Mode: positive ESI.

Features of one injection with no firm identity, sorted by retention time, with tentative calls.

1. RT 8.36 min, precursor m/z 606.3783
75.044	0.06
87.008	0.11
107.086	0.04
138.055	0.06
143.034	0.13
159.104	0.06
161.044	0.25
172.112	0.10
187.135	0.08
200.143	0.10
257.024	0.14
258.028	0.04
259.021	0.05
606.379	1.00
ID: Low-mass fragments fit 172.112 C12H14N+, 138.055 C7H8NO2+, 107.086 C8H11+, 87.008 C3H3O3+, 75.044 C3H7O2+.

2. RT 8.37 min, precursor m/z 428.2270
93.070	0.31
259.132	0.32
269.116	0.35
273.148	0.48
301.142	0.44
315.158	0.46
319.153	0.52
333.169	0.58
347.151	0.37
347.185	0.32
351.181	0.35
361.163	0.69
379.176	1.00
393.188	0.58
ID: Low-mass fragments fit 93.070 C7H9+.

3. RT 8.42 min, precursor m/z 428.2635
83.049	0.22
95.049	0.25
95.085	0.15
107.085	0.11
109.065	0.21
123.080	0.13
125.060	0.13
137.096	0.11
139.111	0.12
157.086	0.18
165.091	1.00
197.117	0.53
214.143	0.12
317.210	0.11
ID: Low-mass fragments fit 157.086 C8H13O3+, 139.111 C9H15O+, 137.096 C9H13O+, 125.060 C7H9O2+, 123.080 C8H11O+, 109.065 C7H9O+, 107.085 C8H11+, 95.085 C7H11+, 95.049 C6H7O+, 83.049 C5H7O+.

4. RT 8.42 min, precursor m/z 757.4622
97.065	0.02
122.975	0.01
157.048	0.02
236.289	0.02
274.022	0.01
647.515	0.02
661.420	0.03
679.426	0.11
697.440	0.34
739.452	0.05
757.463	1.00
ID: No annotation.

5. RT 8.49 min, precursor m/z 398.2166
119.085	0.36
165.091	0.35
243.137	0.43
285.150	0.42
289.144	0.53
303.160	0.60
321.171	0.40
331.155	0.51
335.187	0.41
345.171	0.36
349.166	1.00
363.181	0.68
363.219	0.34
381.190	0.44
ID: Low-mass fragments fit 165.091 C10H13O2+, 119.085 C9H11+.

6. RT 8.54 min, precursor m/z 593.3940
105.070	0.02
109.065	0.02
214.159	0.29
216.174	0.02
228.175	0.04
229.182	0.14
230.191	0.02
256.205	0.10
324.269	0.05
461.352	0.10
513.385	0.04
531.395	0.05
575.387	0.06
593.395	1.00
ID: Low-mass fragments fit 109.065 C7H9O+, 105.070 C8H9+.

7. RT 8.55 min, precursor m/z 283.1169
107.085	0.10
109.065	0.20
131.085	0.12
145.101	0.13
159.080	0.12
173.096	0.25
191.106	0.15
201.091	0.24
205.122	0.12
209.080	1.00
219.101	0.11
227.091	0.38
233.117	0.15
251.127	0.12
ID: Low-mass fragments fit 131.085 C10H11+, 109.065 C7H9O+, 107.085 C8H11+.

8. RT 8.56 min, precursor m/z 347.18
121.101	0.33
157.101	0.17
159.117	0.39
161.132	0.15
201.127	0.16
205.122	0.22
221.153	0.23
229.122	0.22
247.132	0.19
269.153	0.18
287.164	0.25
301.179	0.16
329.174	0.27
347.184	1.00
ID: Low-mass fragments fit 161.132 C12H17+, 159.117 C12H15+, 157.101 C12H13+, 121.101 C9H13+.

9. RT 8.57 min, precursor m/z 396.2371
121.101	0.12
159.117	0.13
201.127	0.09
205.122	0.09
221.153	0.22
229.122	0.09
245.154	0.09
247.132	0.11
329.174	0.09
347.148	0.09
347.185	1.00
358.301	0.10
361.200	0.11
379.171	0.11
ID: Low-mass fragments fit 159.117 C12H15+, 121.101 C9H13+.

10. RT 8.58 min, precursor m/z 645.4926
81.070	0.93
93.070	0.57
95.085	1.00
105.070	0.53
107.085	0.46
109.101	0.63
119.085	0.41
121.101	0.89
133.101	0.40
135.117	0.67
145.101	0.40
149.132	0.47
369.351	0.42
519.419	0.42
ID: Low-mass fragments fit 149.132 C11H17+, 135.117 C10H15+, 121.101 C9H13+, 119.085 C9H11+, 109.101 C8H13+, 107.085 C8H11+, 105.070 C8H9+, 95.085 C7H11+, 93.070 C7H9+, 81.070 C6H9+.

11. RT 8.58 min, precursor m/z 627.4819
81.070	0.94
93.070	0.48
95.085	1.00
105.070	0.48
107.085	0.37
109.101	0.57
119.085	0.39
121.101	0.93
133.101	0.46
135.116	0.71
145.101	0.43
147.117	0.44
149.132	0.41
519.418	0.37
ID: Low-mass fragments fit 149.132 C11H17+, 147.117 C11H15+, 135.116 C10H15+, 121.101 C9H13+, 119.085 C9H11+, 109.101 C8H13+, 107.085 C8H11+, 105.070 C8H9+, 95.085 C7H11+, 93.070 C7H9+, 81.070 C6H9+.

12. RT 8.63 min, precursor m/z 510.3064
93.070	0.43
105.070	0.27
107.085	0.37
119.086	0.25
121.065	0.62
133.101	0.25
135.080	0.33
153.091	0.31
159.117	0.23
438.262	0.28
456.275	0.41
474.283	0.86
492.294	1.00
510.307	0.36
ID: Low-mass fragments fit 159.117 C12H15+, 135.080 C9H11O+, 121.065 C8H9O+, 119.086 C9H11+, 107.085 C8H11+, 105.070 C8H9+, 93.070 C7H9+.

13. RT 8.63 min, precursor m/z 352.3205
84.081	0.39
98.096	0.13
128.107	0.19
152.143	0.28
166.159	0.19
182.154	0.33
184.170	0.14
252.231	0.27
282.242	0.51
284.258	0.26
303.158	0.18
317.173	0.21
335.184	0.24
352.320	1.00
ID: Low-mass fragments fit 166.159 C11H20N+, 152.143 C10H18N+, 128.107 C7H14NO+, 98.096 C6H12N+, 84.081 C5H10N+. Possible markers: 84.081 (lysine or pipecolate immonium).

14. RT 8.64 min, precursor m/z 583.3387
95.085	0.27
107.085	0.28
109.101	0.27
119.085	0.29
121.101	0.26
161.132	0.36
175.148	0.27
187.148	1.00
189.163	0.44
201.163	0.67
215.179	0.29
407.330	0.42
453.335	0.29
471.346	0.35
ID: Low-mass fragments fit 161.132 C12H17+, 121.101 C9H13+, 119.085 C9H11+, 109.101 C8H13+, 107.085 C8H11+, 95.085 C7H11+.

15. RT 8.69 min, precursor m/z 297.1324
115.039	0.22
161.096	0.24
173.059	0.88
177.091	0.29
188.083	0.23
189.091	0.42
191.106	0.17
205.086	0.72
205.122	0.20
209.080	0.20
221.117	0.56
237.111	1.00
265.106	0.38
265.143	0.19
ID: Low-mass fragments fit 115.039 C5H7O3+.

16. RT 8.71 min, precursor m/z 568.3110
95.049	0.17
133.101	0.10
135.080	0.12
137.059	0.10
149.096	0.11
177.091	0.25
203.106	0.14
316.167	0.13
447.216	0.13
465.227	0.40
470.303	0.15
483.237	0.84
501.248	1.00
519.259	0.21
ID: Low-mass fragments fit 149.096 C10H13O+.

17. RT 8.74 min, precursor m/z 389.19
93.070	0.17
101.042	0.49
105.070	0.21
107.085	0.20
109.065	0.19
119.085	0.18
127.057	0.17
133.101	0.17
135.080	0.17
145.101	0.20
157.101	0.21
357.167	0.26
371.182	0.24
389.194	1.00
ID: Low-mass fragments fit 157.101 C12H13+, 119.085 C9H11+, 109.065 C7H9O+, 107.085 C8H11+, 105.070 C8H9+, 93.070 C7H9+.

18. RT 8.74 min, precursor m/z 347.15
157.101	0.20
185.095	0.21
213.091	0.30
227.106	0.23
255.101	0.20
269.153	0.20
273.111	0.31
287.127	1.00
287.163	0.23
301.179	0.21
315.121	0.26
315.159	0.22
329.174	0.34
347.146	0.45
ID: Low-mass fragments fit 157.101 C12H13+.

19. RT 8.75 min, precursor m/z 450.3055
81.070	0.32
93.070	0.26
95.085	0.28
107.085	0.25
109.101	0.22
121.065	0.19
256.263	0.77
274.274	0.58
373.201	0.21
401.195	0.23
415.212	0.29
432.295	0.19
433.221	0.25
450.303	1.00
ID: Low-mass fragments fit 121.065 C8H9O+, 109.101 C8H13+, 107.085 C8H11+, 95.085 C7H11+, 93.070 C7H9+, 81.070 C6H9+.

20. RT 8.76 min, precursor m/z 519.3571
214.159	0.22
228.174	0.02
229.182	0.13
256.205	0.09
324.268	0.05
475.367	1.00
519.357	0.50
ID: Unknown.

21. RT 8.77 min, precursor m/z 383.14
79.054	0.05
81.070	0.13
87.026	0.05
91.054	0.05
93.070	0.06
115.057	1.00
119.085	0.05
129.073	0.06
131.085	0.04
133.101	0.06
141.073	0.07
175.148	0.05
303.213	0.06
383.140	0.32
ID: Low-mass fragments fit 93.070 C7H9+, 81.070 C6H9+.

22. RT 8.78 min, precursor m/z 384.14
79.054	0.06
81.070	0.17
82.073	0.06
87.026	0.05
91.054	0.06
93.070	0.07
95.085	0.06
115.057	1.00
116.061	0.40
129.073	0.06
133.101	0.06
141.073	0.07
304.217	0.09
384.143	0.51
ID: Low-mass fragments fit 95.085 C7H11+, 93.070 C7H9+, 91.054 C7H7+, 81.070 C6H9+, 79.054 C6H7+.

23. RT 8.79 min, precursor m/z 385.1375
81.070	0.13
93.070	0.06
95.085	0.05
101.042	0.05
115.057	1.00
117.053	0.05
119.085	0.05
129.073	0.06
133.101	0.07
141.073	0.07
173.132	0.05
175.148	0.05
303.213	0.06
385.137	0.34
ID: Low-mass fragments fit 93.070 C7H9+, 81.070 C6H9+.

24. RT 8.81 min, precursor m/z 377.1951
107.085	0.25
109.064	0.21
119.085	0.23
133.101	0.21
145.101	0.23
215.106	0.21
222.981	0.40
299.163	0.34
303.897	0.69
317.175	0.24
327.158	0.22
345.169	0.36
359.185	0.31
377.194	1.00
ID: Low-mass fragments fit 119.085 C9H11+, 107.085 C8H11+.

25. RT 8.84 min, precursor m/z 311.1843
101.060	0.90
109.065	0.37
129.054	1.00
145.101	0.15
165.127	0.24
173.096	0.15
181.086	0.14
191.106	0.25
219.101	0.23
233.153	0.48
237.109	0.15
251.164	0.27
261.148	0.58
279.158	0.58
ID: Low-mass fragments fit 165.127 C11H17O+, 129.054 C6H9O3+, 109.065 C7H9O+, 101.060 C5H9O2+.

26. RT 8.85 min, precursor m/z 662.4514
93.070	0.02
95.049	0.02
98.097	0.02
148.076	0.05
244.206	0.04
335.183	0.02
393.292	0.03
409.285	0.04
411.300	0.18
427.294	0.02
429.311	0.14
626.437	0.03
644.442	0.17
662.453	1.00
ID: Low-mass fragments fit 98.097 C6H12N+, 95.049 C6H7O+, 93.070 C7H9+.

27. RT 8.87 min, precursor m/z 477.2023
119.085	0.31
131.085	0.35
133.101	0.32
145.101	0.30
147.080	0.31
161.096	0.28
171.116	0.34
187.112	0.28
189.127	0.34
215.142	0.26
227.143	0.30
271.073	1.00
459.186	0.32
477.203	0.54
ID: Low-mass fragments fit 171.116 C13H15+, 131.085 C10H11+, 119.085 C9H11+.

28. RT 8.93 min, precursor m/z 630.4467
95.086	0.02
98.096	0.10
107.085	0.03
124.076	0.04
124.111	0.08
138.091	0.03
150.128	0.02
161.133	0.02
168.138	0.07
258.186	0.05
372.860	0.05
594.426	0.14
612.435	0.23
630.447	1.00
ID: Low-mass fragments fit 168.138 C10H18NO+, 161.133 C12H17+, 150.128 C10H16N+, 138.091 C8H12NO+, 124.111 C8H14N+, 124.076 C7H10NO+, 107.085 C8H11+, 98.096 C6H12N+, 95.086 C7H11+.

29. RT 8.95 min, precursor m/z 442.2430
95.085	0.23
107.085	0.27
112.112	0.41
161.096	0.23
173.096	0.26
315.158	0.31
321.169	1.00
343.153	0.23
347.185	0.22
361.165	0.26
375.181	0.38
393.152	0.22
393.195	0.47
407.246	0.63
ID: Low-mass fragments fit 112.112 C7H14N+, 107.085 C8H11+, 95.085 C7H11+.
